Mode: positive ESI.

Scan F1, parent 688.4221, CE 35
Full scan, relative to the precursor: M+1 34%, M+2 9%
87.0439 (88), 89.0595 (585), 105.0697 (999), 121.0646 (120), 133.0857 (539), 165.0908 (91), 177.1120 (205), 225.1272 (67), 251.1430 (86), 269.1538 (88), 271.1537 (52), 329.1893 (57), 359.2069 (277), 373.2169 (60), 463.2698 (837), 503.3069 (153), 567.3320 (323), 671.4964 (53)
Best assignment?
By mass alone: 121.0646 C8H9O+, 105.0697 C8H9+, 89.0595 C4H9O2+, 87.0439 C4H7O2+. Often a marker: 89.0595 (polyethylene glycol unit); isomers are possible. Eluted at 129 s.

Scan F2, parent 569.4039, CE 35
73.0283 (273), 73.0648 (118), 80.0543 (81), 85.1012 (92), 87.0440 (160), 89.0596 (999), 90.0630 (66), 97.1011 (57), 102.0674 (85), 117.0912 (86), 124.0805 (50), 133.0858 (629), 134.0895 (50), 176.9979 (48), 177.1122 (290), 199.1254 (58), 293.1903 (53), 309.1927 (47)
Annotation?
Best ion formula, uncertain: C32H57O8+. The spectrum may be mixed. Eluted at 142 s.
Assigned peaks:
- 73.0283: C3H5O2+
- 73.0648: C4H9O+
- 85.1012: C6H13+
- 87.0440: C4H7O2+
- 97.1011: C7H13+
- 117.0912: C6H13O2+
- 293.1903: C21H25O+
Ranked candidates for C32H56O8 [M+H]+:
- CC(CCC(=O)OCCOCCOCCOCCO)C1CCC2C3CC(O)C4CC(O)CCC4(C)C3CCC12C 0.07
- CC(CCC(=O)OCCOCCOCCOCCO)C1CCC2C3C(O)CC4CC(O)CCC4(C)C3CCC12C 0.04
- not listed 0.89

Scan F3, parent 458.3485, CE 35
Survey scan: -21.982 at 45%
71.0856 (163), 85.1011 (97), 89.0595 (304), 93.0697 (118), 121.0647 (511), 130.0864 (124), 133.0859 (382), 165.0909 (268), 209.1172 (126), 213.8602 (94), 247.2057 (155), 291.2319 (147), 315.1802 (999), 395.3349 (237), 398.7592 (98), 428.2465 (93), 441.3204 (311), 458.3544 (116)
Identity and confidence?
Tentatively CCCCCCCCCc1ccc(OCCOCCOCCOCCOCCO)cc1 or a related isomer (C25H44O6, [M+NH4]+). Eluted at 138 s.
Assigned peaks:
- 71.0856: C5H11+
- 85.1011: C6H13+
- 93.0697: C7H9+
- 121.0647: C8H9O+
- 165.0909: C10H13O2+
- 209.1172: C12H17O3+
- 247.2057: C17H27O+
- 315.1802: C16H27O6+
- 441.3204: C25H45O6+
Ranked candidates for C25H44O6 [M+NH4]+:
- CCCCCCC(C)(C)c1ccc(OCCOCCOCCOCCOCCO)cc1 0.28
- CCCCCCCCCc1ccc(OCCOCCOCCOCCOCCO)cc1 0.14
- not listed 0.58

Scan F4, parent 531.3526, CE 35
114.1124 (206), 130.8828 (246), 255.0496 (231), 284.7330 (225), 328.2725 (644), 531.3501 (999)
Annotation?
Best ion formula, uncertain: C26H52NaO9+. This ion alone may not settle the call. Eluted at 130 s.

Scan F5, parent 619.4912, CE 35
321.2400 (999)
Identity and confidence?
Best ion formula, uncertain: C36H68NaO6+. This scan alone may not settle the call. The spectrum may be mixed. Eluted at 146 s.
Assigned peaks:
- 321.2400: C18H34NaO3+

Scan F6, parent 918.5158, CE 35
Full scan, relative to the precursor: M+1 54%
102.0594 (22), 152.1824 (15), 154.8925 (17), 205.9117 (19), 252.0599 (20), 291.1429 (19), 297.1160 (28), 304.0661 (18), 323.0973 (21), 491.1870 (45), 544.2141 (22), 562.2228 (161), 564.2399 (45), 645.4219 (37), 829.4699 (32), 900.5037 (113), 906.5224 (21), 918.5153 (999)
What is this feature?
Tentatively Verucopeptin, CCC(C)CC(C)CC(C)C=C(C)C1OC(O)(C(C)(O)C(=O)NC2C(=O)N3NCCCC3C(=O)N(O)CC(=O)N(C)CC(=O)NCC(=O)N(C)CC(=O)OC2C(C)C)CCC1OC or a related isomer (C43H73N7O13, [M+Na]+). Eluted at 137 s.
Assigned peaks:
- 900.5037: C43H71N7NaO12+
- 918.5153: precursor
Ranked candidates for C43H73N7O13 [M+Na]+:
- Verucopeptin, CCC(C)CC(C)CC(C)C=C(C)C1OC(O)(C(C)(O)C(=O)NC2C(=O)N3NCCCC3C(=O)N(O)CC(=O)N(C)CC(=O)NCC(=O)N(C)CC(=O)OC2C(C)C)CCC1OC 0.41
- CCC(C)CC(C)CC(C)C=C(C)C(O)C(CCC(=O)C(C)(O)C(=O)N1C(=O)CN(C)C(=O)CNC(=O)CN(C)C(=O)CN(O)C(=O)C2CCCNN2C(=O)C1C(O)C(C)C)OC 0.08
- not listed 0.51

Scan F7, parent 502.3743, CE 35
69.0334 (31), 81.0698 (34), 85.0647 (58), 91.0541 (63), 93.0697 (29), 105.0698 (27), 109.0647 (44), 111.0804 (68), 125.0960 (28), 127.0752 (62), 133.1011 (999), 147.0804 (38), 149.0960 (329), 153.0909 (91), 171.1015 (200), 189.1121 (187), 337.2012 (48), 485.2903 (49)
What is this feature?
Best ion formula, uncertain: C27H52NO7+. The spectrum may be mixed. Eluted at 142 s.
Assigned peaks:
- 85.0647: C5H9O+
- 91.0541: C7H7+
- 109.0647: C7H9O+
- 111.0804: C7H11O+
- 127.0752: C7H11O2+
- 149.0960: C10H13O+
- 153.0909: C9H13O2+
- 171.1015: C9H15O3+
- 189.1121: C9H17O4+
Ranked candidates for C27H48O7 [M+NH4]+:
- CCCCCCCCCc1ccc(OCCOCCOCCOCCOCCOCCO)cc1 0.41
- not listed 0.59

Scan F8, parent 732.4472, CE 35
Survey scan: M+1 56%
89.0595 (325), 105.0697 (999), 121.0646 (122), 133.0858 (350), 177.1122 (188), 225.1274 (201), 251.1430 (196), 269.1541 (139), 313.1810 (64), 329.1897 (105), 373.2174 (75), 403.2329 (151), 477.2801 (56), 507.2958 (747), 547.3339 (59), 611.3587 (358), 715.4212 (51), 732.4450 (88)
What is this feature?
By mass alone: 121.0646 C8H9O+, 105.0697 C8H9+, 89.0595 C4H9O2+. Often a marker: 89.0595 (polyethylene glycol unit); isomers are possible. Eluted at 130 s.

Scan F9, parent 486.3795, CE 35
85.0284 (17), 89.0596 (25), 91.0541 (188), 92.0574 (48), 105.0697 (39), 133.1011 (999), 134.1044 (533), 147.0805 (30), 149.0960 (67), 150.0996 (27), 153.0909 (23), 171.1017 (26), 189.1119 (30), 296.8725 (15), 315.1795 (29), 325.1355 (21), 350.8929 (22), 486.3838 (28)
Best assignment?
By mass alone: 149.0960 C10H13O+, 91.0541 C7H7+. Often a marker: 91.0541 (benzyl or tropylium); isomers are possible. The spectrum may be mixed. Eluted at 140 s.

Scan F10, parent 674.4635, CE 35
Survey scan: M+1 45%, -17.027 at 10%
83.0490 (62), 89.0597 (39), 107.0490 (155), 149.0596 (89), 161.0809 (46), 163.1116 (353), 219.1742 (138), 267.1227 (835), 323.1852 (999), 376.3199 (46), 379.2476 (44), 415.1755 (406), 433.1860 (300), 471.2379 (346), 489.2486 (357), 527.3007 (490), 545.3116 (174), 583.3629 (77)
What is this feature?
Tentatively CC(C)(C)c1cc(CCC(=O)OCC(CO)(CO)COC(=O)CCc2cc(C(C)(C)C)c(O)c(C(C)(C)C)c2)cc(C(C)(C)C)c1O or a related isomer (C39H60O8, [M+NH4]+). Class: Benzene and substituted derivatives. Eluted at 145 s.
Assigned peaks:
- 83.0490: C5H7O+
- 107.0490: C7H7O+
- 149.0596: C9H9O2+
- 161.0809: C7H13O4+
- 163.1116: C11H15O+
- 219.1742: C15H23O+
- 267.1227: C14H19O5+
- 323.1852: C18H27O5+
- 376.3199: C24H42NO2+
- 379.2476: C22H35O5+
- 433.1860: C23H29O8+
- 489.2486: C27H37O8+
- 545.3116: C31H45O8+
Ranked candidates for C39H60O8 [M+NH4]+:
- CC(C)(C)c1cc(CCC(=O)OCC(CO)(CO)COC(=O)CCc2cc(C(C)(C)C)c(O)c(C(C)(C)C)c2)cc(C(C)(C)C)c1O 0.45
- not listed 0.55

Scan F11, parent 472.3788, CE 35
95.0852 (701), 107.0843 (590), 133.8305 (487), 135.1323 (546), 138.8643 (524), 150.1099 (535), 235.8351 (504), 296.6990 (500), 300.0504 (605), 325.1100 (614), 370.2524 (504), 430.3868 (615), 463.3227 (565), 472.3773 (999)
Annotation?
Best ion formula, uncertain: C30H50NO3+. Some main peaks are unassigned, so the spectrum may be mixed. Eluted at 139 s.

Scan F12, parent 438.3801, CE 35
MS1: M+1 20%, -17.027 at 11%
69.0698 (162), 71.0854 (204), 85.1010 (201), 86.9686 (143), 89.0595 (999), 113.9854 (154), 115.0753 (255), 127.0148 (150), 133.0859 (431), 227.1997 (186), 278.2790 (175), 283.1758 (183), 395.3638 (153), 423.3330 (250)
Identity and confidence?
By mass alone: 115.0753 C6H11O2+, 89.0595 C4H9O2+, 85.1010 C6H13+, 71.0854 C5H11+, 69.0698 C5H9+. Often a marker: 89.0595 (polyethylene glycol unit); isomers are possible. Eluted at 134 s.

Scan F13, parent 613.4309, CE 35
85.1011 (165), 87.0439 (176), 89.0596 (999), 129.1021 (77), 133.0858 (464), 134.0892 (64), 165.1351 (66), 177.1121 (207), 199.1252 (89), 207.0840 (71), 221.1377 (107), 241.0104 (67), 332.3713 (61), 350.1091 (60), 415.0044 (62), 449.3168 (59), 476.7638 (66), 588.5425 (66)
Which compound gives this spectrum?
Best ion formula, uncertain: C34H61O9+. This scan alone may not settle the call. The spectrum may be mixed. Eluted at 139 s.
Assigned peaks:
- 85.1011: C6H13+
- 87.0439: C4H7O2+

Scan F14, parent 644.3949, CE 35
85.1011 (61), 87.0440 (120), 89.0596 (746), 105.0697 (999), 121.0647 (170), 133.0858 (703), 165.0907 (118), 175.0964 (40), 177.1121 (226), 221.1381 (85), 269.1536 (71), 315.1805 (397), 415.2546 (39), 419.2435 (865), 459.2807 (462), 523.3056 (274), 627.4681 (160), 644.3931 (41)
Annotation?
By mass alone: 121.0647 C8H9O+, 105.0697 C8H9+, 89.0596 C4H9O2+, 87.0440 C4H7O2+, 85.1011 C6H13+. Often a marker: 89.0596 (polyethylene glycol unit); isomers are possible. The spectrum may be mixed. Eluted at 134 s.

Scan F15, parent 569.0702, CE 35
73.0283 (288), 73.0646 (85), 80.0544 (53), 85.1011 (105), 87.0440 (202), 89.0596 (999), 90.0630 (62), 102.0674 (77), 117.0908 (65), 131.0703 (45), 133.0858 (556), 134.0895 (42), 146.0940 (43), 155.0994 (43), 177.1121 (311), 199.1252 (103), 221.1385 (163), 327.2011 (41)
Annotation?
By mass alone: 117.0908 C6H13O2+, 89.0596 C4H9O2+, 87.0440 C4H7O2+, 85.1011 C6H13+, 73.0646 C4H9O+, 73.0283 C3H5O2+. Often a marker: 89.0596 (polyethylene glycol unit); isomers are possible. Candidate ion formulas, none certain: C23H22O15P+, score 0.21. The spectrum may be mixed. Eluted at 143 s.

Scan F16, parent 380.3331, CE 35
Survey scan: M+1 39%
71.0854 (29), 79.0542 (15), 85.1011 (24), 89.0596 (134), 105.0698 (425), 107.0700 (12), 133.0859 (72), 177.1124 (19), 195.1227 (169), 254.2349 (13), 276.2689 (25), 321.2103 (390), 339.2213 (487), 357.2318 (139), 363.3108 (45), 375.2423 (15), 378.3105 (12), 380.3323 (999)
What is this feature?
By mass alone: 105.0698 C8H9+, 89.0596 C4H9O2+, 71.0854 C5H11+. Often a marker: 89.0596 (polyethylene glycol unit); isomers are possible. Eluted at 144 s.

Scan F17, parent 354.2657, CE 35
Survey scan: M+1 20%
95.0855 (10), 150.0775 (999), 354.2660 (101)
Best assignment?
C21H32N5+; most likely C21H32N5 as [M]+. No structure assigned. Eluted at 131 s.
Assigned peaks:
- 150.0775: C6H8N5+
- 354.2660: precursor
Ranked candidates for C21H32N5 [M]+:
- CC(C)=CCCC(C)=CCCC(C)=CCn1c[n+](C)c2ncnc(N)c21 0.48
- not listed 0.52

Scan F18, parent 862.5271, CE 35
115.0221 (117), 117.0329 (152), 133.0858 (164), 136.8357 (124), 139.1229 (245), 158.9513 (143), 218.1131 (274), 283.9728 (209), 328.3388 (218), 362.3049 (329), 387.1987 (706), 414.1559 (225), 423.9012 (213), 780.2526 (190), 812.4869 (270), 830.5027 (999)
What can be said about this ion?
By mass alone: 139.1229 C8H15N2+. Eluted at 130 s.

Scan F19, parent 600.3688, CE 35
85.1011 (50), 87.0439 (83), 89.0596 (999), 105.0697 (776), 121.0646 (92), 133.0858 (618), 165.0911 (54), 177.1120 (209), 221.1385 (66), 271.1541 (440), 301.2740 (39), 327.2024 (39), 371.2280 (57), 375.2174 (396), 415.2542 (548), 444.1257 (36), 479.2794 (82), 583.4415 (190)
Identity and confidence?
By mass alone: 165.0911 C10H13O2+, 121.0646 C8H9O+, 105.0697 C8H9+, 89.0596 C4H9O2+, 87.0439 C4H7O2+, 85.1011 C6H13+. Often a marker: 89.0596 (polyethylene glycol unit); isomers are possible. The spectrum may be mixed. Eluted at 135 s.

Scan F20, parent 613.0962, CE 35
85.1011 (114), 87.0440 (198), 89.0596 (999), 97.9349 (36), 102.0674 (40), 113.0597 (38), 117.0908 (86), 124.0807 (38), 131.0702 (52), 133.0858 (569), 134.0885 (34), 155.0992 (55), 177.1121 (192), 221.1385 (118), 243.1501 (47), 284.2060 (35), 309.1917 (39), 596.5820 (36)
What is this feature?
By mass alone: 131.0702 C6H11O3+, 117.0908 C6H13O2+, 89.0596 C4H9O2+, 87.0440 C4H7O2+, 85.1011 C6H13+. Often a marker: 89.0596 (polyethylene glycol unit); isomers are possible. The spectrum may be mixed. Eluted at 138 s.

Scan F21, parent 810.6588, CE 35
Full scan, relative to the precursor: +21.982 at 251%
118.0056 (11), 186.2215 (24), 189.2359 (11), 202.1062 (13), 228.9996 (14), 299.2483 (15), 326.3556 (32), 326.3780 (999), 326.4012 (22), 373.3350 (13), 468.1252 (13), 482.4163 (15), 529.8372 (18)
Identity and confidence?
Best ion formula, uncertain: C51H88NO6+. This scan alone may not settle the call. Eluted at 139 s.
Assigned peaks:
- 326.3780: C22H48N+

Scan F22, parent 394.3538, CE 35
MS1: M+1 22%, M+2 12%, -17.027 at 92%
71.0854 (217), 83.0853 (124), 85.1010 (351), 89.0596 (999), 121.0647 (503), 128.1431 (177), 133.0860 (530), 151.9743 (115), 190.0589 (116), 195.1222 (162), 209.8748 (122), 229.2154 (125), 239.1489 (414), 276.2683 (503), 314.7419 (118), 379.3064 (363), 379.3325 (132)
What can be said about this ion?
Ion formula C21H48NO5+; adduct and structure open. This scan alone may not settle the call. Eluted at 134 s.
Assigned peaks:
- 71.0854: C5H11+
- 83.0853: C6H11+
- 85.1010: C6H13+
- 121.0647: C8H9O+
- 195.1222: C8H19O5+
- 276.2683: C19H34N+

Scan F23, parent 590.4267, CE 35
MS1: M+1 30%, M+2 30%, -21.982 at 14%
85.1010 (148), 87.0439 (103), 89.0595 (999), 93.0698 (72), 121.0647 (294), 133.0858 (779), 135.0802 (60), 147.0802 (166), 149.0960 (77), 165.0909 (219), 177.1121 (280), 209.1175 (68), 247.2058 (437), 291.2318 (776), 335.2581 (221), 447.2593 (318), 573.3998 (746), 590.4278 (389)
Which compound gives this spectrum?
Tentatively CCCCCCCCCc1ccc(OCCOCCOCCOCCOCCOCCOCCOCCO)cc1 or a related isomer (C31H56O9, [M+NH4]+). Eluted at 132 s.
Assigned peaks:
- 85.1010: C6H13+
- 87.0439: C4H7O2+
- 93.0698: C7H9+
- 121.0647: C8H9O+
- 135.0802: C9H11O+
- 147.0802: C10H11O+
- 149.0960: C10H13O+
- 165.0909: C10H13O2+
- 209.1175: C12H17O3+
- 247.2058: C17H27O+
- 291.2318: C19H31O2+
- 447.2593: C22H39O9+
- 573.3998: C31H57O9+
- 590.4278: precursor
Ranked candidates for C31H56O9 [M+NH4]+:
- CCCCCCCCCc1ccc(OCCOCCOCCOCCOCCOCCOCCOCCO)cc1 0.42
- CCCCCCC(C)(C)c1ccc(OCCOCCOCCOCCOCCOCCOCCOCCO)cc1 0.07
- CCC(C)CCC(CC)c1ccc(OCCOCCOCCOCCOCCOCCOCCOCCO)cc1 0.03
- not listed 0.48

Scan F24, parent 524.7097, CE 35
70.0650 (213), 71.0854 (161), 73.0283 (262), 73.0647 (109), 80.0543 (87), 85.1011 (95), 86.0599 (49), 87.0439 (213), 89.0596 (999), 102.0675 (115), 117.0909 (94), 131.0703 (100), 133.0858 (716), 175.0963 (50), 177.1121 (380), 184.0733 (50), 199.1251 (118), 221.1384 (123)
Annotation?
By mass alone: 131.0703 C6H11O3+, 117.0909 C6H13O2+, 89.0596 C4H9O2+, 87.0439 C4H7O2+, 85.1011 C6H13+, 73.0647 C4H9O+, 73.0283 C3H5O2+, 71.0854 C5H11+, 70.0650 C4H8N+. Often a marker: 89.0596 (polyethylene glycol unit), 70.0650 (proline immonium); isomers are possible. The spectrum may be mixed. Eluted at 147 s.

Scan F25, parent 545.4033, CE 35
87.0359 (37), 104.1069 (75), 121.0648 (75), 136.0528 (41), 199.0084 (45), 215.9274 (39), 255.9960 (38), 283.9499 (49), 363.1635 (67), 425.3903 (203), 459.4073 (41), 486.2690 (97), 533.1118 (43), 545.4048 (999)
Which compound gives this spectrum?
By mass alone: 121.0648 C8H9O+, 104.1069 C5H14NO+. Often a marker: 104.1069 (choline); isomers are possible. The spectrum may be mixed. Eluted at 146 s.

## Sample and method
Species: Homo sapiens
Mass spectrometer: Obitrap ID-X Tribrid
Decomposition stage: Skeletonised
Clinical group: deceased body donor
Time: 834 days post-mortem
Method: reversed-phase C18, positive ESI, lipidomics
Material: tibial bone
Data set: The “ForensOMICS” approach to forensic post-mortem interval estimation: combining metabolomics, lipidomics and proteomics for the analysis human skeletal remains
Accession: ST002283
